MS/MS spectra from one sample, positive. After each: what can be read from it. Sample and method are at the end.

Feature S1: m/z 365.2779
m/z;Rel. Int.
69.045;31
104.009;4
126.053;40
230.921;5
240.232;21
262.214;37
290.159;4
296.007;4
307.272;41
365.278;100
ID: [M+Na]+ of C19H38N2O3; probably Lauramidopropyl betaine, CCCCCCCCCCCC(=O)NCCC[N+](C)(C)CC(=O)[O-] or a near isomer. Likely class: Carboxylic acids and derivatives. Estimated probability 0.90. Retention time: 135 s.
Chance of each structure for C19H38N2O3 [M+Na]+: Lauramidopropyl betaine, CCCCCCCCCCCC(=O)NCCC[N+](C)(C)CC(=O)[O-], p=0.46; something else, p=0.54
Peak assignments: 69.045 C3H5N2+; 126.053 C4H9NNaO2+; 240.232 C15H30NO+ (loss of C4H8NNaO2); 262.214 C15H29NNaO+ (loss of C4H9NO2); 307.272 C17H36N2NaO+ (loss of C2H2O2); 365.278 C19H38N2NaO3+ precursor

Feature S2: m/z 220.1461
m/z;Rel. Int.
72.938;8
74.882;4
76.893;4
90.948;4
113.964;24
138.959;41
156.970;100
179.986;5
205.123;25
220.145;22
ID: Ion formula probably C12H23KN+. Another ion of the same compound would help confirm this. Much of the strong signal is not assigned to this ion. Retention time: 142 s.

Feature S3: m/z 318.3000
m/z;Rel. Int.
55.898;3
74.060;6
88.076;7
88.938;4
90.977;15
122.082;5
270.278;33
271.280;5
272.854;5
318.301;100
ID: Ion C18H40NO3+, likely [M+H]+ of C18H39NO3; structure open. Estimated probability 0.74. Retention time: 144 s.
Peak assignments: 74.060 C3H8NO+; 88.076 C4H10NO+; 270.278 C17H36NO+ (loss of CH4O2); 318.301 C18H40NO3+ precursor

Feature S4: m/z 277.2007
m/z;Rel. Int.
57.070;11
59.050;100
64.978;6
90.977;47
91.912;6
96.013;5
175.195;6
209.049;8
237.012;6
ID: Ion formula probably C14H29O5+. Another ion of the same compound would help confirm this. Estimated probability 0.76. Retention time: 148 s.
Peak assignments: 57.070 C4H9+; 59.050 C3H7O+

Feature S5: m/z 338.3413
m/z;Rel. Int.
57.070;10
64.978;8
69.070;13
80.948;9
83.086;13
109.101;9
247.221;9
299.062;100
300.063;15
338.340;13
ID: Ion formula C22H44NO+; adduct and structure open. This scan alone may not settle the call. Much of the strong signal is not assigned to this ion. Retention time: 154 s.

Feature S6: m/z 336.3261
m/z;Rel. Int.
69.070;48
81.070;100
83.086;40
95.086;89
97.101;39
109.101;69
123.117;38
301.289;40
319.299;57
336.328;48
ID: A weak lead: FA 22:2 amide, C22H41NO, [M+H]+. Estimated probability 0.89. Retention time: 160 s.
Peak assignments: 69.070 C5H9+; 81.070 C6H9+; 83.086 C6H11+; 95.086 C7H11+; 97.101 C7H13+; 109.101 C8H13+; 123.117 C9H15+; 301.289 C22H37+ (loss of H2O + NH3); 319.299 C22H39O+ (loss of NH3); 336.328 C22H42NO+ precursor

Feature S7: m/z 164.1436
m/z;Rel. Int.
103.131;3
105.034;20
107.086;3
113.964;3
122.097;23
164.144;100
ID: Ion C11H18N+, likely [M+H]+ of C11H17N; structure open. Retention time: 164 s.

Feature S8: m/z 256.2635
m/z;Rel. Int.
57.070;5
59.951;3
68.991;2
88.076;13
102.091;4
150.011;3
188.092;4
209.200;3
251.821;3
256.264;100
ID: Ion C16H34NO+, likely [M+H]+ of C16H33NO; structure open. Estimated probability 0.87. Retention time: 165 s.
Chance of each structure for C16H33NO [M+H]+: 4-Dodecylmorpholine, CCCCCCCCCCCCN1CCOCC1, p=0.15; Palmitamide, CCCCCCCCCCCCCCCC(N)=O, p=0.09; something else, p=0.76
Peak assignments: 57.070 C4H9+ (loss of C12H25NO); 88.076 C4H10NO+ (loss of C12H24); 102.091 C5H12NO+ (loss of C11H22); 256.264 C16H34NO+ precursor

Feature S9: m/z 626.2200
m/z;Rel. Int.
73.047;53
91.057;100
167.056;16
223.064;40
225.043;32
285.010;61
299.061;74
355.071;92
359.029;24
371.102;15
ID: Likely siloxane background ion. Estimated probability 0.95. Retention time: 201 s.

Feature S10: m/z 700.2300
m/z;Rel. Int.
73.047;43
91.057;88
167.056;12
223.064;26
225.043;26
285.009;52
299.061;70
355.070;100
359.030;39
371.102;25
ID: Likely siloxane background ion. Estimated probability 0.95. Retention time: 221 s.

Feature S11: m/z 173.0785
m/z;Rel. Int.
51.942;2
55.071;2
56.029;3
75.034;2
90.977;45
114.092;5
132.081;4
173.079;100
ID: No annotation. Retention time: 345 s.

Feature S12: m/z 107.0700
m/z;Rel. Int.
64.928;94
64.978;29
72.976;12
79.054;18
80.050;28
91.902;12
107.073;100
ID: Not annotated. Retention time: 347 s.

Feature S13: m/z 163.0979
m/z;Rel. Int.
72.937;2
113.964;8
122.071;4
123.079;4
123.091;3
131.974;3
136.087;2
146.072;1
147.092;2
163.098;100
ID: Ion formula probably C8H11N4+. Retention time: 348 s.

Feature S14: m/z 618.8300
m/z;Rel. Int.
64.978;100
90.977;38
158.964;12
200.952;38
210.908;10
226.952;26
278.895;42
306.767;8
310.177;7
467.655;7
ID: Likely inorganic or metal-containing ion. Estimated probability 0.80. Retention time: 354 s.

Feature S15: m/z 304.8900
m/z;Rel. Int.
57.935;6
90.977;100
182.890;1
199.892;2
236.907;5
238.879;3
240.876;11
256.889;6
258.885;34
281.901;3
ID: Likely inorganic or metal-containing ion. Estimated probability 0.80. Retention time: 362 s.

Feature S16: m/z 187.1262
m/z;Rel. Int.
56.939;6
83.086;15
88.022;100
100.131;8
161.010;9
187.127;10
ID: Ion C9H19N2S+, likely [M+H]+ of C9H18N2S; structure open. Estimated probability 0.89. Retention time: 485 s.
Chance of each structure for C9H18N2S [M+H]+: N-ethyl-4-propan-2-yl-1,3-thiazinan-2-imine, CCN=C1NC(C(C)C)CCS1, p=0.06; 3-butyl-2,3,6,7-tetrahydro-1,4-thiazepin-5-amine, CCCCC1CSCCC(N)=N1, p=0.06; CSCC(N)=NC1CCCCC1 (in silico), p=0.05; something else, p=0.83
Peak assignments: 83.086 C6H11+ (loss of C3H8N2S); 88.022 C3H6NS+ (loss of C6H13N); 187.127 C9H19N2S+ precursor

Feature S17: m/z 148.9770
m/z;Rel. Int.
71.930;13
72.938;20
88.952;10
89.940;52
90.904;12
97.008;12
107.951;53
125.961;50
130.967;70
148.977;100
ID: Likely inorganic or metal-containing ion. Estimated probability 0.80. Retention time: 540 s.

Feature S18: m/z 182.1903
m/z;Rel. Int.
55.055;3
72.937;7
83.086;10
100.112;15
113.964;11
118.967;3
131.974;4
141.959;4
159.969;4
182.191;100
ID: Ion formula C12H24N+; adduct and structure open. Retention time: 601 s.

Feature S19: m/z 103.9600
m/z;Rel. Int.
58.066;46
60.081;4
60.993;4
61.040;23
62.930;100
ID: Likely inorganic or metal-containing ion. This scan alone may not settle the call. Estimated probability 0.78. Retention time: 624 s.

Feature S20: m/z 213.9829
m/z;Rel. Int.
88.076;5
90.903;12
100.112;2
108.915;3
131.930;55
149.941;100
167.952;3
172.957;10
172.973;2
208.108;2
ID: Likely inorganic or metal-containing ion. Estimated probability 0.80. Retention time: 635 s.

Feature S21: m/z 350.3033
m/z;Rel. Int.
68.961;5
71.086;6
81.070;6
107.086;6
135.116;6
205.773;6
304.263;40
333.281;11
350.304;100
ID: Ion formula probably C20H41NNaO2+. This scan alone may not settle the call. Estimated probability 0.74. Retention time: 639 s.
Peak assignments: 71.086 C5H11+; 81.070 C6H9+; 107.086 C8H11+; 135.116 C10H15+; 304.263 C18H35NNaO+ (loss of C2H6O); 350.304 C20H41NNaO2+ precursor

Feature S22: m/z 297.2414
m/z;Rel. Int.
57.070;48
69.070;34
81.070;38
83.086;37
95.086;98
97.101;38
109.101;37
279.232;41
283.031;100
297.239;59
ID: Mass differences fit H2O to 279.232. Retention time: 640 s.

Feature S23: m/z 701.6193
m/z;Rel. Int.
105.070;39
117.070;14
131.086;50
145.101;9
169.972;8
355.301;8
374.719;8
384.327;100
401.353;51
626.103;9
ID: Ion formula probably C44H81N2O4+. Estimated probability 0.67. Retention time: 661 s.
Chance of each structure for C44H80N2O4 [M+H]+: CCCCCCC(O)CCCCCCCCCCC(=O)NCc1cccc(CNC(=O)CCCCCCCCCCC(O)CCCCCC)c1, p=0.32; something else, p=0.68
Peak assignments: 105.070 C8H9+; 117.070 C9H9+; 131.086 C10H11+; 145.101 C11H13+; 355.301 C25H39O+; 384.327 C26H42NO+; 401.353 C26H45N2O+

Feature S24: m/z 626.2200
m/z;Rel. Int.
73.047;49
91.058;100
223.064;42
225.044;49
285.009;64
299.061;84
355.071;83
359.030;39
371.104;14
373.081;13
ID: Likely siloxane background ion. Estimated probability 0.95. Retention time: 681 s.

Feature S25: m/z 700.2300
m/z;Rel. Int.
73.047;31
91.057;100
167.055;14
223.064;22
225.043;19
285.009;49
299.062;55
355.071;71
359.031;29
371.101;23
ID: Likely siloxane background ion. Estimated probability 0.95. Retention time: 701 s.

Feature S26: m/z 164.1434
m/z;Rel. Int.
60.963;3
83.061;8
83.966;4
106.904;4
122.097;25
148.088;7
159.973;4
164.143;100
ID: Ion C11H18N+, likely [M+H]+ of C11H17N; structure open. Retention time: 705 s.

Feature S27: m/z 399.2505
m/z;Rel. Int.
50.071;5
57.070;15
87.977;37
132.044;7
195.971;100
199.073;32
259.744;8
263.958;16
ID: Ion formula C18H40O7P+; adduct and structure open. Much of the strong signal is not assigned to this ion. Retention time: 723 s.

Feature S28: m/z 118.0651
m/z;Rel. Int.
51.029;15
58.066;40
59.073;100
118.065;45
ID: Ion formula probably C8H8N+. Retention time: 789 s.

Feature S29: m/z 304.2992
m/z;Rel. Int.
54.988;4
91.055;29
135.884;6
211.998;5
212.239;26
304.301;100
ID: Ion formula C21H38N+; adduct and structure open. This scan alone may not settle the call. Retention time: 809 s.

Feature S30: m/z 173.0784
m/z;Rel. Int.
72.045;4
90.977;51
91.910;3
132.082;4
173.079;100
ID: Ion formula probably C6H14NaO4+. This spectrum alone may not be enough to confirm it. Retention time: 823 s.

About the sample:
Mass spectrometer: Q Exactive
Run type: blank
Data set: ONR Primary - Rat - fecal
MassIVE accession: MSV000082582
